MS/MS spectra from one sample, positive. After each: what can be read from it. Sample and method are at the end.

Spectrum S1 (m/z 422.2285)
'70.066' '0.21' = C4H8N+ / '72.082' '0.08' = C4H10N+ / '81.034' '0.05' = C5H5O+ / '86.097' '0.11' = C5H12N+ / '110.072' '0.06' = C5H8N3+ / '116.071' '0.07' = C5H10NO2+ / '120.081' '0.07' = C8H10N+ / '132.066' '0.03' / '150.092' '0.22' = C9H12NO+ / '151.039' '0.04' = C8H7O3+ / '164.108' '0.27' = C10H14NO+ / '193.097' '0.04' / '195.077' '0.09' = C9H11N2O3+ / '238.145' '0.03' / '239.146' '0.05' / '243.113' '0.09' = C14H15N2O2+ / '263.176' '1.00' = C15H23N2O2+ / '277.192' '0.05' = C16H25N2O2+ / '291.135' '0.05' = C15H19N2O4+ / '291.171' '0.07' = C16H23N2O3+ / '309.181' '0.07' / '376.228' '0.06'
Annotation: Tentative composition C21H32N3O6+. Retention time: 476 s.

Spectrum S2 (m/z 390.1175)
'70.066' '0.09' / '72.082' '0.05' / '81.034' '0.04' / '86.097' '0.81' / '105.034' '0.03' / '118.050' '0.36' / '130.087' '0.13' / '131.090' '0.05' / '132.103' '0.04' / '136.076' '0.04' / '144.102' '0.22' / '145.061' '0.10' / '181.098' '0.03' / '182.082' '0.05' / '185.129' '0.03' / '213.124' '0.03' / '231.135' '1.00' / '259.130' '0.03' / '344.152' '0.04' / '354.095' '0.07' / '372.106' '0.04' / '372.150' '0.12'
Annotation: By mass alone: 145.061 C5H9N2O3+, 144.102 C7H14NO2+, 130.087 C6H12NO2+, 118.050 C4H8NO3+, 86.097 C5H12N+, 70.066 C4H8N+. Possible markers: 86.097 (leucine or isoleucine immonium). Formula candidates: C13H21N5O7P+ (score 0.25, explains 82%). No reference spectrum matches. Retention time: 476 s.

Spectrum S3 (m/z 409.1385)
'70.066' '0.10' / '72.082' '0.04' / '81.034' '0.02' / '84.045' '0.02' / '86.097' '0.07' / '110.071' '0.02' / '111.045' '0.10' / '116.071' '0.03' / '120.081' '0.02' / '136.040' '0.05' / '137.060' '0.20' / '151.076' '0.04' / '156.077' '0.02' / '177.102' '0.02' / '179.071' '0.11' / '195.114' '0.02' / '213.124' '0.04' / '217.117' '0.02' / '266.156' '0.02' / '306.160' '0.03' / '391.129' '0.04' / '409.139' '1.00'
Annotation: By mass alone: 116.071 C5H10NO2+, 111.045 C6H7O2+, 110.071 C5H8N3+, 86.097 C5H12N+, 84.045 C4H6NO+, 81.034 C5H5O+, 72.082 C4H10N+, 70.066 C4H8N+. Possible markers: 86.097 (leucine or isoleucine immonium), 70.066 (proline immonium). Formula candidates: C17H22ClN6O4+ (score 0.09, explains 96%). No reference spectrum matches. Retention time: 476 s.

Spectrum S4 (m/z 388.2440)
'70.066' '0.03' / '72.082' '0.17' = C4H10N+ / '84.081' '0.03' / '86.097' '0.08' = C5H12N+ / '98.097' '0.04' / '116.071' '0.02' / '130.087' '1.00' = C6H12NO2+ / '144.102' '0.05' = C7H14NO2+ / '149.060' '0.08' = C9H9O2+ / '229.156' '0.25' = C11H21N2O3+ / '231.171' '0.04' / '257.152' '0.02' / '262.119' '0.07' / '352.128' '0.02'
Annotation: Ion C18H34N3O6+, likely [M+H]+ of C18H33N3O6; structure open. Retention time: 476 s.

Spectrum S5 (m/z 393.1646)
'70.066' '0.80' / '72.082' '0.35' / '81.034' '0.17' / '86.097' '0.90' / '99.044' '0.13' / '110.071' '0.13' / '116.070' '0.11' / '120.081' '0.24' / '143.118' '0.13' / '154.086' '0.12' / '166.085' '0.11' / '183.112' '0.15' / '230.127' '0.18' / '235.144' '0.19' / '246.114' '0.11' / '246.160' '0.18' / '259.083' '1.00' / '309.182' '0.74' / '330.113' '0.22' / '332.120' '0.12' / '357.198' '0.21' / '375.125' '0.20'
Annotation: By mass alone: 120.081 C8H10N+, 86.097 C5H12N+, 81.034 C5H5O+, 72.082 C4H10N+, 70.066 C4H8N+. Possible markers: 120.081 (phenylalanine immonium), 86.097 (leucine or isoleucine immonium), 70.066 (proline immonium). No formula scored well. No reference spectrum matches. Retention time: 476 s.

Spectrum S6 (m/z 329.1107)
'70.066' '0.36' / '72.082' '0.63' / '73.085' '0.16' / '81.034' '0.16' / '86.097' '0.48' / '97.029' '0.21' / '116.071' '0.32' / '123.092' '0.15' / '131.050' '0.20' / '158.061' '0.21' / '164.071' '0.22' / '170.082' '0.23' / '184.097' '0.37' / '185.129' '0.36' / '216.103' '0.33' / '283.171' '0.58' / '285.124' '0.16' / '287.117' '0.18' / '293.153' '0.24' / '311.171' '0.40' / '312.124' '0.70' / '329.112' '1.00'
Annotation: Mass differences fit CO2 to 285.124. By mass alone: 123.092 C7H11N2+, 116.071 C5H10NO2+, 97.029 C5H5O2+, 86.097 C5H12N+, 81.034 C5H5O+, 72.082 C4H10N+, 70.066 C4H8N+. Possible markers: 86.097 (leucine or isoleucine immonium), 70.066 (proline immonium). No formula scored well. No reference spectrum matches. Retention time: 476 s.

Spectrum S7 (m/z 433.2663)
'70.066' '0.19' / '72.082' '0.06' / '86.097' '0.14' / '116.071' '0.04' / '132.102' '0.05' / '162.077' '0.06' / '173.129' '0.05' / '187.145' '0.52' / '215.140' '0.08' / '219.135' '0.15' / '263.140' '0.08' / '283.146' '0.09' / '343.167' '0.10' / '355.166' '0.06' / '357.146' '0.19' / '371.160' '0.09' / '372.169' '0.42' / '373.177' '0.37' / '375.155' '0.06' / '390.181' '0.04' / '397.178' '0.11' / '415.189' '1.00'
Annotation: By mass alone: 162.077 C6H12NO4+, 132.102 C6H14NO2+, 86.097 C5H12N+, 72.082 C4H10N+, 70.066 C4H8N+. Possible markers: 70.066 (proline immonium). No formula scored well. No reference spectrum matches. Retention time: 475 s.

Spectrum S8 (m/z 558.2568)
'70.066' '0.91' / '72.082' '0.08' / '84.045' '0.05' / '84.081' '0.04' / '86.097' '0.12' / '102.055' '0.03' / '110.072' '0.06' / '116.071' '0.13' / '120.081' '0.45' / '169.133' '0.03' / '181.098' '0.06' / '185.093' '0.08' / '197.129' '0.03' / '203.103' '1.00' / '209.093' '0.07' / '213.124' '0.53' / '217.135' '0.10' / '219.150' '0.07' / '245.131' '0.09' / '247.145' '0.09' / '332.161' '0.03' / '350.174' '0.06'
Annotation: By mass alone: 120.081 C8H10N+, 116.071 C5H10NO2+, 110.072 C5H8N3+, 86.097 C5H12N+, 72.082 C4H10N+, 70.066 C4H8N+. Possible markers: 120.081 (phenylalanine immonium), 70.066 (proline immonium). No formula scored well. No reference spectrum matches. Retention time: 475 s.

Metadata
Source given for the study: cereal vinegar sediment (food)
Acquired on: Q Exactive HF-X
This injection: method: positive mode, HSS T3, Q Exactive HF-X; extract: 80% methanol; material: cereal vinegar sediment
Dataset: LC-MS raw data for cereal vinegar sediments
